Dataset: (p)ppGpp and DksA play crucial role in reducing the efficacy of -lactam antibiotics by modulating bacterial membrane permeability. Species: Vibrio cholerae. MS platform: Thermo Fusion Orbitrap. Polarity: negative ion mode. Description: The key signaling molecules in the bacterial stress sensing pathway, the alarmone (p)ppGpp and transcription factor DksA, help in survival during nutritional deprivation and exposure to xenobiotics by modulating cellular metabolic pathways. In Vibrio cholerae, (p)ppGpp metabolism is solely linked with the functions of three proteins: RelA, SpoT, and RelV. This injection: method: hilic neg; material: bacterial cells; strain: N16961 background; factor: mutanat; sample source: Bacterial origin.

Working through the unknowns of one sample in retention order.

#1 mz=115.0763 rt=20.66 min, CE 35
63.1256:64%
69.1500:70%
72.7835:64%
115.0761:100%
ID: Best ion formula, uncertain: C6H11O2-. A better scan would help confirm this. Much of the strong signal is not assigned to this ion. The spectrum may be mixed.

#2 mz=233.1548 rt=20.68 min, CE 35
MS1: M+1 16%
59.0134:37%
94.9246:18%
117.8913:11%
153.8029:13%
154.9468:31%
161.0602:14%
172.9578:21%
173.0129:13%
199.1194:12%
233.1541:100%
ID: Best ion formula, uncertain: C15H21O2-. A better scan would help confirm this.

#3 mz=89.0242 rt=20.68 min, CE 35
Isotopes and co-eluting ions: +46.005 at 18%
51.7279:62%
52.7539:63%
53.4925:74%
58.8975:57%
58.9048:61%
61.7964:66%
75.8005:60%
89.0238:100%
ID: Composition C3H5O3-; not identified further. Possibly formed in the source. Much of the strong signal is not assigned to this ion.

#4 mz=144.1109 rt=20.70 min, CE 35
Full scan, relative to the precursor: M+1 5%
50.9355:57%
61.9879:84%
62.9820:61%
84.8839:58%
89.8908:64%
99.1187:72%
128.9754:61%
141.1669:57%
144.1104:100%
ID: Best ion formula, uncertain: C8H15O2-. What was isolated is the M+1 isotope of that ion.

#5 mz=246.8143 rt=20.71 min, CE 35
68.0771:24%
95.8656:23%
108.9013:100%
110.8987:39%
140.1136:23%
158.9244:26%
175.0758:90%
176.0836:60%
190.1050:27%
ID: Reads as inorganic or metal-containing ion. A better scan would help confirm this. (p = 0.78)

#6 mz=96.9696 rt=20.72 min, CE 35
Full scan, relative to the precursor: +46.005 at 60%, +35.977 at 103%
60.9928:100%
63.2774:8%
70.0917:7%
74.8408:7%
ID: Ion CH2ClO3-, likely [M-H]- of CH3ClO3; structure open. A better scan would help confirm this. (p = 0.82).
Annotated peaks: 60.9928 CHO3- (loss of HCl)
Candidates, with the chance of each: chloromethanetriol, OC(O)(O)Cl as [M-H]-: 0.28 | Carbonic acid, O=C(O)O as [M+Cl]-: 0.11 | none of these: 0.61

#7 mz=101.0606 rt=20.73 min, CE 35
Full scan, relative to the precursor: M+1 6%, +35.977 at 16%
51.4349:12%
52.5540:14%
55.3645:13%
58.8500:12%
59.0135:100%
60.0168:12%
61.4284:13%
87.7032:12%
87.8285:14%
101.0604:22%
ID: Ion C5H9O2-, likely [M-H]- of C5H10O2; structure open.

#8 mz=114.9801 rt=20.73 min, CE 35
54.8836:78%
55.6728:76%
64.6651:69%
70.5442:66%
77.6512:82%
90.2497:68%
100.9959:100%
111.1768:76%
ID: Best ion formula, uncertain: CH4ClO4-. This ion alone may not settle the call. Much of the strong signal is not assigned to this ion. The spectrum may be mixed.

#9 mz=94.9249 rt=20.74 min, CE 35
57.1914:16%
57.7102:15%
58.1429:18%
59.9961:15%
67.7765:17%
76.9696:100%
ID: Reads as inorganic or metal-containing ion. A better scan would help confirm this. (p = 0.78) The spectrum may be mixed.

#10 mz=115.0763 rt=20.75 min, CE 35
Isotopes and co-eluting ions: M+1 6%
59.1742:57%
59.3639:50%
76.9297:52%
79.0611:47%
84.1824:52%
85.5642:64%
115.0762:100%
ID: Composition C6H11O2-; not identified further. A better scan would help confirm this. Much of the strong signal is not assigned to this ion.

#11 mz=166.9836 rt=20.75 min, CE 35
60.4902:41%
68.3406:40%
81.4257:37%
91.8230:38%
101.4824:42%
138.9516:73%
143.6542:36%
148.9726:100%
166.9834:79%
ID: Reads as inorganic or metal-containing ion. A better scan would help confirm this. (p = 0.78)

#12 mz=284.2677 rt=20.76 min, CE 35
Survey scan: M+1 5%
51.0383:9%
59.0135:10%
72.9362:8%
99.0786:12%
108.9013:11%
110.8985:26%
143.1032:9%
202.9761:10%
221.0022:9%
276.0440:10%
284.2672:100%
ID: Composition C18H35O2-; not identified further. What was isolated is the M+1 isotope of that ion.

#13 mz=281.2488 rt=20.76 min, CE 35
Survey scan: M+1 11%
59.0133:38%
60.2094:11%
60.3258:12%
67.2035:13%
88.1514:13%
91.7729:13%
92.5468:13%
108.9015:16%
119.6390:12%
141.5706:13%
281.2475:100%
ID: Composition C18H33O2-; not identified further. A better scan would help confirm this.

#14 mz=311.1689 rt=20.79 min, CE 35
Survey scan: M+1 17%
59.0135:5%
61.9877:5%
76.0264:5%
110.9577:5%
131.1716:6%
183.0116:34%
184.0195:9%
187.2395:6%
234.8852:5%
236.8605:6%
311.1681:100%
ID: Composition C17H27O3S-; not identified further. Class: Benzene and substituted derivatives. A better scan would help confirm this. (p = 0.98).
Annotated peaks: 59.0135 C2H3O2- | 183.0116 C8H7O3S- (loss of C9H20) | 184.0195 C8H8O3S-• | 311.1681 precursor

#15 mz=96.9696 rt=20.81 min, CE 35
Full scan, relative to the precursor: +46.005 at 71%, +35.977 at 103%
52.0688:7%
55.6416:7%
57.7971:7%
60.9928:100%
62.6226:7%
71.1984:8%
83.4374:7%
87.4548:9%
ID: Best ion formula, uncertain: CH2ClO3-. A better scan would help confirm this. (p = 0.88).
Annotated peaks: 60.9928 CHO3- (loss of HCl)
Candidates, with the chance of each: Carbonic acid, O=C(O)O as [M+Cl]-: 0.20 | chloromethanetriol, OC(O)(O)Cl as [M-H]-: 0.09 | none of these: 0.71

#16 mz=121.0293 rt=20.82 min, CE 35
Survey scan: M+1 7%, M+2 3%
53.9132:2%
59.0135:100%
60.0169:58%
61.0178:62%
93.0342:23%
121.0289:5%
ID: Ion C7H5O2-, likely [M-H]- of C7H6O2; structure open.

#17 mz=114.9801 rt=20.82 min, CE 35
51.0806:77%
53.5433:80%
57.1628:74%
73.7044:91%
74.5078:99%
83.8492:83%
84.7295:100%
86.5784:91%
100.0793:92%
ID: Best ion formula, uncertain: CH4ClO4-. This ion alone may not settle the call. Much of the strong signal is not assigned to this ion. The spectrum may be mixed.

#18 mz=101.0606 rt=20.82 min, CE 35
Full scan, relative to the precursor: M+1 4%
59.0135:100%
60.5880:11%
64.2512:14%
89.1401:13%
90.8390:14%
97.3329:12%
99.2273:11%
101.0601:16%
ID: Ion C5H9O2-, likely [M-H]- of C5H10O2; structure open. A better scan would help confirm this. (p = 0.87).
Annotated peaks: 59.0135 C2H3O2- (loss of C3H6) | 101.0601 precursor

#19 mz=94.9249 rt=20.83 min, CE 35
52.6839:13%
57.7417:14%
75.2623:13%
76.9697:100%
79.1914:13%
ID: Reads as inorganic or metal-containing ion. A better scan would help confirm this. (p = 0.78)
